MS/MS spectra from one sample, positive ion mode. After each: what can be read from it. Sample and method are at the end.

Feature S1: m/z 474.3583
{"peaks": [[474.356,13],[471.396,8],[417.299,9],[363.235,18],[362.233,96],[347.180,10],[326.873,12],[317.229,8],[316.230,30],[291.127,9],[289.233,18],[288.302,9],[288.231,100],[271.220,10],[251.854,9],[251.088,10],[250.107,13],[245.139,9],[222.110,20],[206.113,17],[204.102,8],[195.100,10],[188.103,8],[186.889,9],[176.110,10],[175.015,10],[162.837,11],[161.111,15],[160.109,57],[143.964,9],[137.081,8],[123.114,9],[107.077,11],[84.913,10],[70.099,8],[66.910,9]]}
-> Ion formula probably C29H48NO4+. A better scan would help confirm this. Confidence 0.74. RT 619 s.
Peak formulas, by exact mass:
  137.081: C5H13O4+
  195.100: C11H15O3+
  204.102: C12H14NO2+
  250.107: C13H16NO4+
  288.231: C19H30NO+
  362.233: C21H32NO4+
  417.299: C26H41O4+ (C3H7N lost)
  474.356: C29H48NO4+ precursor

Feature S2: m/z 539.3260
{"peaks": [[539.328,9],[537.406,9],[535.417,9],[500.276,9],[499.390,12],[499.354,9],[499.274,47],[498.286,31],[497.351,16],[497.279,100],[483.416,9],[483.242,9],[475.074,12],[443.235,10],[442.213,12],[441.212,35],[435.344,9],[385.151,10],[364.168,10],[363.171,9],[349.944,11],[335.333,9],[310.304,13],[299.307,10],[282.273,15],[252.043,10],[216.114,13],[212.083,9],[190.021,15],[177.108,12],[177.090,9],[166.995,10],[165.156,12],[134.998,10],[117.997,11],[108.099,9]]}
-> Ion formula probably C31H49NaO4P+. This ion alone may not settle the call. RT 623 s.

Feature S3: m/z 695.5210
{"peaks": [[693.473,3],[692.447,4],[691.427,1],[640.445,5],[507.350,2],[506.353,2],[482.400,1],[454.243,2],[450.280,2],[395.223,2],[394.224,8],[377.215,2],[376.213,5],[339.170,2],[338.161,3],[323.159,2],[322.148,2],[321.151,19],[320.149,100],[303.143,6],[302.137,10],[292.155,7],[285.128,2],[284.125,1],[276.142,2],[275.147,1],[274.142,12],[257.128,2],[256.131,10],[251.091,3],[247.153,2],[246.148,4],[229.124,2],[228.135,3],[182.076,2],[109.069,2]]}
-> Candidate ion formulas, none certain: C39H71N2O8+ 0.08. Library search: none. RT 624 s.

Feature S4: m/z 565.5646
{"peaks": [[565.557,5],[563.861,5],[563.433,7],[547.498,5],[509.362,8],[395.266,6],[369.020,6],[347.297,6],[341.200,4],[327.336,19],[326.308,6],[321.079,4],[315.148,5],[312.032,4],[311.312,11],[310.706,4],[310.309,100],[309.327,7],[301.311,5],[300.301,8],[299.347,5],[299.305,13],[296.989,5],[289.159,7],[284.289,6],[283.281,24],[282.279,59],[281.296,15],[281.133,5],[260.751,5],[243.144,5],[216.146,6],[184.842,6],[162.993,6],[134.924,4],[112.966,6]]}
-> Ion formula probably C36H73N2O2+. Confidence 0.58. RT 631 s.
Peak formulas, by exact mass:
  281.296: C18H37N2+
  282.279: C18H36NO+
  299.305: C18H39N2O+
  301.311: C19H41O2+
  309.327: C20H41N2+
  310.309: C20H40NO+
  327.336: C20H43N2O+
Structure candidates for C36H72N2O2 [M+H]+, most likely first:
  N-[2-(hexadecanoylamino)ethyl]octadecanamide, CCCCCCCCCCCCCCCCCC(=O)NCCNC(=O)CCCCCCCCCCCCCCC 18%
  N-[4-(hexadecanoylamino)butyl]hexadecanamide, CCCCCCCCCCCCCCCC(=O)NCCCCNC(=O)CCCCCCCCCCCCCCC 7%
  none of these 75%

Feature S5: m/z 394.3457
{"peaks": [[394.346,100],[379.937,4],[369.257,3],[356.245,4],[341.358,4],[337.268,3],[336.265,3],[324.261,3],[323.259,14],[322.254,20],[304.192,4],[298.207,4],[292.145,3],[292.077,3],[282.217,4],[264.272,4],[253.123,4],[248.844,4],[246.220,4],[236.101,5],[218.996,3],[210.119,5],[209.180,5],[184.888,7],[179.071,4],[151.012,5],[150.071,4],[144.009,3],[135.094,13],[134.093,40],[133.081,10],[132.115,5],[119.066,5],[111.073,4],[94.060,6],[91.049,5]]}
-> Ion formula probably C28H44N+. RT 634 s.

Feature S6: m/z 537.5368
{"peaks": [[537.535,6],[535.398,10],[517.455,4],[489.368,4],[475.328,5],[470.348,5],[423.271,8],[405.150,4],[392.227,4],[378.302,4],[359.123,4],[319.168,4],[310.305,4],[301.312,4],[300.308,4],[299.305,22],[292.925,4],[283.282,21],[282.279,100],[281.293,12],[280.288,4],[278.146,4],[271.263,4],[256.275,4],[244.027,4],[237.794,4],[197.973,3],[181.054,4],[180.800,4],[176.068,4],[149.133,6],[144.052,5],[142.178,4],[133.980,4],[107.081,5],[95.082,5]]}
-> C34H69N2O2+; most likely C34H68N2O2 as [M+H]+. No structure assigned. A better scan would help confirm this. Confidence 0.72. RT 643 s.
Peak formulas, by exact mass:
  107.081: C3H11N2O2+
  149.133: C11H17+
  271.263: C17H35O2+
  281.293: C18H37N2+
  282.279: C18H36NO+
  299.305: C18H39N2O+
  537.535: C34H69N2O2+ precursor
Structure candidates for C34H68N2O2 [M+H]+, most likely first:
  N-[2-(hexadecanoylamino)ethyl]hexadecanamide, CCCCCCCCCCCCCCCC(=O)NCCNC(=O)CCCCCCCCCCCCCCC 22%
  2-hexyl-N-[2-(2-hexyldecanoylamino)ethyl]decanamide, CCCCCCCCC(CCCCCC)C(=O)NCCNC(=O)C(CCCCCC)CCCCCCCC 3%
  none of these 75%

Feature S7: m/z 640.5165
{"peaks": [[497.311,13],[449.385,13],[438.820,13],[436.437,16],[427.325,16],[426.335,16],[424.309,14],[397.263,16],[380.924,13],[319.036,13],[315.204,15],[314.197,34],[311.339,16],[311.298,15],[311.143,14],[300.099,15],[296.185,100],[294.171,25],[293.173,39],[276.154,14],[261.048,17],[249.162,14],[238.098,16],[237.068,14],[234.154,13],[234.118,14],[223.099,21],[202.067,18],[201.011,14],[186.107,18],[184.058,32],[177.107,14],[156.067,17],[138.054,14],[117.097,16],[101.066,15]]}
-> Ion formula probably C37H70NO7+. The call may need more than this one scan. RT 645 s.

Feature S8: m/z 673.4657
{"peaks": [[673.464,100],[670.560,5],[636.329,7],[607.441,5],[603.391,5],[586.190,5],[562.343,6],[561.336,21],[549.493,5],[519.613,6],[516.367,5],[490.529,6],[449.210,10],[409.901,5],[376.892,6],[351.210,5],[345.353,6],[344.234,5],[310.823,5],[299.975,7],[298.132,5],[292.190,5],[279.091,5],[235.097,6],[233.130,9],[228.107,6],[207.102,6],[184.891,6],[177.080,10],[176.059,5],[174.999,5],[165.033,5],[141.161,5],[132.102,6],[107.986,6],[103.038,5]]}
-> Ion formula probably C40H65O8+. RT 650 s.

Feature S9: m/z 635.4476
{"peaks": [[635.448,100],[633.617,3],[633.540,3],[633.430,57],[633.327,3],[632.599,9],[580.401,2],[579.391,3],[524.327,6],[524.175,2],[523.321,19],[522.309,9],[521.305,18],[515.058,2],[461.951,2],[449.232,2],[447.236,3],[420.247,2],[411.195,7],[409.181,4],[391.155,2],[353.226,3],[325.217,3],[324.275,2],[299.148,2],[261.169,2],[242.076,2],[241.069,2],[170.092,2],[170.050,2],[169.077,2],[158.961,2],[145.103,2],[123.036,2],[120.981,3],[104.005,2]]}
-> Ion formula probably C35H64NaO8+. This ion alone may not settle the call. RT 654 s.

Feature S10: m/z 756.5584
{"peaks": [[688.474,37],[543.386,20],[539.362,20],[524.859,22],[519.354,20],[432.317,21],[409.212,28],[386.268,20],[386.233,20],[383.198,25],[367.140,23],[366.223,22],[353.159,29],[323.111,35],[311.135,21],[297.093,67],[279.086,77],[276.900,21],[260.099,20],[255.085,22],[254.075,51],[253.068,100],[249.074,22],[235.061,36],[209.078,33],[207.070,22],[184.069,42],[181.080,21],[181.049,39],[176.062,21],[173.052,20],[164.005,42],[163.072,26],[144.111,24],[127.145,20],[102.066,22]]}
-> Ion formula probably C42H79NO8P+. A better scan would help confirm this. RT 656 s.

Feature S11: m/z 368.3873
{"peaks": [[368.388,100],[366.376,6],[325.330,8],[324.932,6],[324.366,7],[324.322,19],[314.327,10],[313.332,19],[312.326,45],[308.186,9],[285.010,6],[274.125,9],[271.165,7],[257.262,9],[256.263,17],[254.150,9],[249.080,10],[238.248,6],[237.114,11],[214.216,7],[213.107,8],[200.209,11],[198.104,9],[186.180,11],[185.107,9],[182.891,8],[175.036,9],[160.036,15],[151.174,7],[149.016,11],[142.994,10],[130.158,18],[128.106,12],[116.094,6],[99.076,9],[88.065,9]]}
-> Ion formula probably C24H50NO+. A better scan would help confirm this. RT 662 s.

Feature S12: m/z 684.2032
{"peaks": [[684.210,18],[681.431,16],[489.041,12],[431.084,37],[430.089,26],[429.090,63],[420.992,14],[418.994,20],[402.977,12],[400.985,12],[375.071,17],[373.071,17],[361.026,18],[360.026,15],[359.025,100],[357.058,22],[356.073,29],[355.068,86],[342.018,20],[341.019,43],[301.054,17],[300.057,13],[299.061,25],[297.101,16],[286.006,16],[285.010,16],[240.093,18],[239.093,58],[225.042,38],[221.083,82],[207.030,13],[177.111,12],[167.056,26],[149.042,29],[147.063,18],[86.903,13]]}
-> Likely siloxane background ion. A better scan would help confirm this. Confidence 0.93. RT 675 s.

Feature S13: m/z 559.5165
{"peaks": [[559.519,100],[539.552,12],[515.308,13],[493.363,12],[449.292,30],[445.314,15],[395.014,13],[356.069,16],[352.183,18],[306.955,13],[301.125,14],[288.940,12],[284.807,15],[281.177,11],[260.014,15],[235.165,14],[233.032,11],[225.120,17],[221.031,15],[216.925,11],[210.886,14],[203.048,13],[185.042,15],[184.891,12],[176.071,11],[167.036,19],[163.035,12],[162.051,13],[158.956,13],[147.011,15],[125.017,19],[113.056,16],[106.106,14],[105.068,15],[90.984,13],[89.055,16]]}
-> Composition C34H68N2NaO2+; not identified further. This ion alone may not settle the call. Some main peaks are unassigned, so the spectrum may be mixed. RT 676 s.

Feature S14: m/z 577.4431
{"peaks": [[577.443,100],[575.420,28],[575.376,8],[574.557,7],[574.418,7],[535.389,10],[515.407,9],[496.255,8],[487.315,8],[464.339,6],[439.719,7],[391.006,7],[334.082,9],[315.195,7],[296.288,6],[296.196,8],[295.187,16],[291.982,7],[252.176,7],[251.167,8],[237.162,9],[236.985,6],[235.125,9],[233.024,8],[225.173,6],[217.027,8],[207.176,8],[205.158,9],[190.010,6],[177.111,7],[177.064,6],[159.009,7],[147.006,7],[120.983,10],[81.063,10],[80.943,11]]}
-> Ion formula probably C35H61O6+. A better scan would help confirm this. RT 677 s.

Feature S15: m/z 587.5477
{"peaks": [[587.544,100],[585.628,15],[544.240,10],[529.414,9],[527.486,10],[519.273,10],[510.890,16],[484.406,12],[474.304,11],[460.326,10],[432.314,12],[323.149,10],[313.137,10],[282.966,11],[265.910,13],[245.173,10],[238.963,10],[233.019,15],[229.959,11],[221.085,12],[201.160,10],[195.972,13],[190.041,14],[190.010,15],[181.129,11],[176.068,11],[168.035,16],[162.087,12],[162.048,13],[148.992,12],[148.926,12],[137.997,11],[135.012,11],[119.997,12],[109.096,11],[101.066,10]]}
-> Composition C36H72N2NaO2+; not identified further. This ion alone may not settle the call. Some main peaks are unassigned, so the spectrum may be mixed. RT 677 s.

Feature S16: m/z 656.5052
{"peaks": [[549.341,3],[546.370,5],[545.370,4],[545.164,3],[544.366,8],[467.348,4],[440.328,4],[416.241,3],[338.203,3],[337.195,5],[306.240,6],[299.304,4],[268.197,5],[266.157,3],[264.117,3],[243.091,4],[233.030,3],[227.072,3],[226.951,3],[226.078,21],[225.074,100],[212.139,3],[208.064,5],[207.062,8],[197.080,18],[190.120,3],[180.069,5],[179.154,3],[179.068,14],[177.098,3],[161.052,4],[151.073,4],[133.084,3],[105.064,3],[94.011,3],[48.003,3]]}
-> Ion formula probably C37H70NO8+. A better scan would help confirm this. Confidence 0.60. RT 678 s.
Peak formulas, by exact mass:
  179.068: C10H11O3+
  197.080: C10H13O4+
  225.074: C11H13O5+
  306.240: C19H32NO2+

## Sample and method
Acquired on: maXis
Run type: blank
Title: 3D WinCF Tubes
